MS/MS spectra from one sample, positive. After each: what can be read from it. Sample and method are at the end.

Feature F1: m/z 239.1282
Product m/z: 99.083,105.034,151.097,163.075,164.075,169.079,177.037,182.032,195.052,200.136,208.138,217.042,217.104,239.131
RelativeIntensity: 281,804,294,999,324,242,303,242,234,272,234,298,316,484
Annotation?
Ion formula probably C13H19O4+. Much of the strong signal is not assigned to this ion. Retention 233 s.

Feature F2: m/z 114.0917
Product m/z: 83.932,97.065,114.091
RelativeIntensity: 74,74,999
ann: -,C6H9O+ (NH3 lost),precursor
What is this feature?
Ion formula C6H12NO+; adduct and structure open. This scan alone may not settle the call. Estimated probability 0.94. Retention 223 s.

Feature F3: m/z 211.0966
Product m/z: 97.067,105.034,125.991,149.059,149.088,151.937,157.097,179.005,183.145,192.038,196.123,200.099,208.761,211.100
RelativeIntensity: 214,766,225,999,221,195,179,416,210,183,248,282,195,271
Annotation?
Ion C11H15O4+, likely [M+H]+ of C11H14O4; structure open. Much of the strong signal is not assigned to this ion. Retention 232 s.

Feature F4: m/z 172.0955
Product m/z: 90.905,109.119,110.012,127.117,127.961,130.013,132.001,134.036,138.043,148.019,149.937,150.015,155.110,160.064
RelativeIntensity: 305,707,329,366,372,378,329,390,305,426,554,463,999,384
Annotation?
Ion formula probably C8H14NO3+. This scan alone may not settle the call. Much of the strong signal is not assigned to this ion. Retention 218 s.

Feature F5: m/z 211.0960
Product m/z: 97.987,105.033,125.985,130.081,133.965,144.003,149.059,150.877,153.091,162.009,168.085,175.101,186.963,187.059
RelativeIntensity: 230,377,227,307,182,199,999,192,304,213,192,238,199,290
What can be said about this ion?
Ion formula C11H15O4+; adduct and structure open. This scan alone may not settle the call. Much of the strong signal is not assigned to this ion. Retention 214 s.

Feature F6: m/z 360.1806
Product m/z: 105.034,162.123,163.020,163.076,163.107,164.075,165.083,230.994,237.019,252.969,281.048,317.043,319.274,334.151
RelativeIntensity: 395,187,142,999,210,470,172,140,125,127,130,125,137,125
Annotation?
Ion formula probably C20H26NO5+. Much of the strong signal is not assigned to this ion. Retention 241 s.

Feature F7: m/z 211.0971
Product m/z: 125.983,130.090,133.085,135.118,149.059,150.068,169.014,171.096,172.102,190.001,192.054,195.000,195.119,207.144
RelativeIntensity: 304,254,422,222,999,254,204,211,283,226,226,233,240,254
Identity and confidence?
Ion formula probably C11H15O4+. Much of the strong signal is not assigned to this ion. Retention 236 s.

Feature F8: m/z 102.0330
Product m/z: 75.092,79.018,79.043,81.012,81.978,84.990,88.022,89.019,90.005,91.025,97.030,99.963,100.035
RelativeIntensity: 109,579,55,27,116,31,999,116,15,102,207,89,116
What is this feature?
Not annotated. Retention 234 s.

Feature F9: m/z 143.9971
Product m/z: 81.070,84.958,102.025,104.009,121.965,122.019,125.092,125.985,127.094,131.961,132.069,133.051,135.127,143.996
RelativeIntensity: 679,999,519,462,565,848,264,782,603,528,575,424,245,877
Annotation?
Likely inorganic or metal-containing ion. This scan alone may not settle the call. Estimated probability 0.71. Retention 244 s.

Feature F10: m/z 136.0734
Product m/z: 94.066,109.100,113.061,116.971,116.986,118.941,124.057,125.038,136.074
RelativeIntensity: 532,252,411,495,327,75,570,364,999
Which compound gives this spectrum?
Ion formula probably C6H11NNaO+. This ion alone may not settle the call. Retention 243 s.

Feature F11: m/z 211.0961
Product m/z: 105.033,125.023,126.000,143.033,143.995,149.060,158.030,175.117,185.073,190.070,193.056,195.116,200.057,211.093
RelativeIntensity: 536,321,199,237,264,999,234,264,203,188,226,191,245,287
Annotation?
Ion formula probably C11H15O4+. Much of the strong signal is not assigned to this ion. Retention 242 s.

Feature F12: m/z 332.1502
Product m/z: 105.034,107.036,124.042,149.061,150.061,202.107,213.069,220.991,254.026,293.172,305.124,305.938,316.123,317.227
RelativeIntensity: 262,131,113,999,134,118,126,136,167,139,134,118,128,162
ann: C7H5O+,-,-,C9H9O2+,-,C9H16NO4+,C17H9+,-,-,-,-,-,-,-
Identity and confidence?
Ion formula probably C18H22NO5+. Estimated probability 0.78. Retention 230 s.
Chance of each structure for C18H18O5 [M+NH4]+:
Diethylene glycol dibenzoate, O=C(OCCOCCOC(=O)c1ccccc1)c1ccccc1, p=30%
not listed, p=70%

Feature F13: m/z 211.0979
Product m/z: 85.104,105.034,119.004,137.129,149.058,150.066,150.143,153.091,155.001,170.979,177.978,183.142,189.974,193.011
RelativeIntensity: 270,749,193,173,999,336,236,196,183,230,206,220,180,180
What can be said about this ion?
Ion formula probably C11H15O4+. This scan alone may not settle the call. Much of the strong signal is not assigned to this ion. Retention 231 s.

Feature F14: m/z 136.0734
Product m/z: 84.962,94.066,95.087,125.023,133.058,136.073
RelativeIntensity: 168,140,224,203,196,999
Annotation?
Ion formula probably C6H11NNaO+. This ion alone may not settle the call. Retention 246 s.

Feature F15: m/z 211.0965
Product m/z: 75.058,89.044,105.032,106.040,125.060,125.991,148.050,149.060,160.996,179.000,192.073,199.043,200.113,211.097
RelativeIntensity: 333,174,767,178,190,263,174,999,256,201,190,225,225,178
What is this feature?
Ion C11H15O4+, likely [M+H]+ of C11H14O4; structure open. Retention 238 s.

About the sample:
Sample origin: Homo sapiens
Mass spectrometer: maXis (Bruker Daltonics maXis series)
Preparation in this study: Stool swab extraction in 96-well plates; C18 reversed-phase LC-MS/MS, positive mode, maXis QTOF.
Material: human stool
Data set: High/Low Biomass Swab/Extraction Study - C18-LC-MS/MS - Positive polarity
